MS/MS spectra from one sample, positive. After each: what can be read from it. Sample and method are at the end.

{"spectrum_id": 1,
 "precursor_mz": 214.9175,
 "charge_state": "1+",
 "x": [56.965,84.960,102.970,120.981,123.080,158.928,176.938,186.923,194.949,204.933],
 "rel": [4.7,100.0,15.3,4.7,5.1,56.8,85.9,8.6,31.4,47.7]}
Reads as inorganic or metal-containing ion. Estimated probability 0.80.

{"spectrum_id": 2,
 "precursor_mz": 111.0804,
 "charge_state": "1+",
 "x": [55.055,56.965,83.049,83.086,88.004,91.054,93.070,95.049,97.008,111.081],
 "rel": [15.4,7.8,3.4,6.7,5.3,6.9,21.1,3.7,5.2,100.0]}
Ion C7H11O+, likely [M+H]+ of C7H10O; structure open. Estimated probability 0.82.
Annotated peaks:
- m/z 55.055 C4H7+
- m/z 83.049 C5H7O+
- m/z 83.086 C6H11+
- m/z 93.070 C7H9+
- m/z 95.049 C6H7O+
- m/z 111.081 C7H11O+ (precursor)

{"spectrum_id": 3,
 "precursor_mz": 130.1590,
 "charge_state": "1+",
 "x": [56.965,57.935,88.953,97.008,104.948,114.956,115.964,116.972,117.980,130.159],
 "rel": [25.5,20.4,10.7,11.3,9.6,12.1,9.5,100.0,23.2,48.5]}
Tentative composition C8H20N+. Some main peaks are unassigned, so the spectrum may be mixed.

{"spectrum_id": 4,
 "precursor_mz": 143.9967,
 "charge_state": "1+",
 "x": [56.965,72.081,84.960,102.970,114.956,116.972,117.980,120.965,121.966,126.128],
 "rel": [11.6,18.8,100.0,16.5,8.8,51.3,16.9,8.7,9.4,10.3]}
Reads as inorganic or metal-containing ion. Estimated probability 0.80.

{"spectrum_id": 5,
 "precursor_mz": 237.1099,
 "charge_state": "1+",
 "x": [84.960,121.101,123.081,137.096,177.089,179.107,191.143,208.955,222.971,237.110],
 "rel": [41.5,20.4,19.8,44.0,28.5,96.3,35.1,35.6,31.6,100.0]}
Mass differences fit C2H4O2 to 177.089. Low-mass fragments fit 121.101 C9H13+.

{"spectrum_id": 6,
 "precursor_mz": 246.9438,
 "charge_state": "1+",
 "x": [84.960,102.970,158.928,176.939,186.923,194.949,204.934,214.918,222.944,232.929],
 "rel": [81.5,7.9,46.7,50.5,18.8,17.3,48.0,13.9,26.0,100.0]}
Reads as inorganic or metal-containing ion. Estimated probability 0.80.

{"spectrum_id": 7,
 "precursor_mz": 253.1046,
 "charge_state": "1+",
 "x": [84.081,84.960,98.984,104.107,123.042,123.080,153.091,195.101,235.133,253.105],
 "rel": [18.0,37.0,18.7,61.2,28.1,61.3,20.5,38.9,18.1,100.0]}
Low-mass fragments fit 104.107 C5H14NO+, 84.081 C5H10N+.

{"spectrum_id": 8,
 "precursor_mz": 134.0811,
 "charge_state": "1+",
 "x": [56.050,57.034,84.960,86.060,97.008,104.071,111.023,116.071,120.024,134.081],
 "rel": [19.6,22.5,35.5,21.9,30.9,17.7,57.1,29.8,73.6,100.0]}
Ion C5H12NO3+, likely [M+H]+ of C5H11NO3; structure open.

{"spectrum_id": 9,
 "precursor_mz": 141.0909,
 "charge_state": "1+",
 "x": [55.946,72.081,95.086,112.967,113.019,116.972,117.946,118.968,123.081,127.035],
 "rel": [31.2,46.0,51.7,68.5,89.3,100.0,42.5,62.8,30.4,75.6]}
Tentative composition C8H13O2+. Some main peaks are unassigned, so the spectrum may be mixed.

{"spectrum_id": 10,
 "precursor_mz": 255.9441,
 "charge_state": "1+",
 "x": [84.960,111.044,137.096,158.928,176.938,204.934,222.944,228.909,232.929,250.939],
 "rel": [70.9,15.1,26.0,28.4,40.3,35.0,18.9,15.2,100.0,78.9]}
Reads as inorganic or metal-containing ion. Estimated probability 0.80.

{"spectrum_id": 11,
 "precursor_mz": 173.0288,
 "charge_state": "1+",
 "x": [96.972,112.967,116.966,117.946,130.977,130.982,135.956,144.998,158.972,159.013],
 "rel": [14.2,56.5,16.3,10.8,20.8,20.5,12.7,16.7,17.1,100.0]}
Reads as inorganic or metal-containing ion. Estimated probability 0.80.

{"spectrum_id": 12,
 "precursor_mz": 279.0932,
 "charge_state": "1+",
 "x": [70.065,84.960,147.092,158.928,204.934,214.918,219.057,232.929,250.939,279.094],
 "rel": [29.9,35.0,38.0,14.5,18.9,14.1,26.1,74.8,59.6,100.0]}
Low-mass fragments fit 70.065 C4H8N+.

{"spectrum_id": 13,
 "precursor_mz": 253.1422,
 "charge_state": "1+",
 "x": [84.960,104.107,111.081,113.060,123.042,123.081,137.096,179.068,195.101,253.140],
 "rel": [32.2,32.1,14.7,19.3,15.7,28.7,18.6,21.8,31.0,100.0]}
Low-mass fragments fit 104.107 C5H14NO+.

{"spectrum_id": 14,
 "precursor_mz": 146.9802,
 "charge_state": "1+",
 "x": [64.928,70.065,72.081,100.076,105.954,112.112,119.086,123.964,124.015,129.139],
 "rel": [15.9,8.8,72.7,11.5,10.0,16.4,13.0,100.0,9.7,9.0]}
Unknown.

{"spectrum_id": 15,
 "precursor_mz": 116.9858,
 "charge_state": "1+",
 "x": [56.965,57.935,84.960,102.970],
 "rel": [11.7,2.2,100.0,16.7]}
Reads as inorganic or metal-containing ion. Estimated probability 0.80.

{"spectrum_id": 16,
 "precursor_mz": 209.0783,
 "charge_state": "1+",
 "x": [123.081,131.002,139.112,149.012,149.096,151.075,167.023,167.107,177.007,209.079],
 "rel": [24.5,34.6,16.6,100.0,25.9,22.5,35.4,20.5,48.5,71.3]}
Unknown.

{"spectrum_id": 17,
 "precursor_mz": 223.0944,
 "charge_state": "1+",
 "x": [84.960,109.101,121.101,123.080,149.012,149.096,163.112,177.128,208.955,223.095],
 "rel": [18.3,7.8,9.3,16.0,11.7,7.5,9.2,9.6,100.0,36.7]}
Low-mass fragments fit 121.101 C9H13+, 109.101 C8H13+.

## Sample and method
MS platform: Q Exactive
Preparation in this study: Chemical standards in plate wells, 5 uL injection, Q Exactive, positive mode data-dependent MS/MS with an Xcalibur instrument method.
Study design: Test data for the MSMS-Chooser workflow, which acquires MS/MS spectra of chemical standards on a Q Exactive and uploads them to GNPS. Runs are plates of individual chemical standards without a biological comparison.
Sample: run type: standard; material: chemical standard; method: Q Exactive, positive mode
Dataset: MSMS-Chooser Methods - Q Exactive
Repository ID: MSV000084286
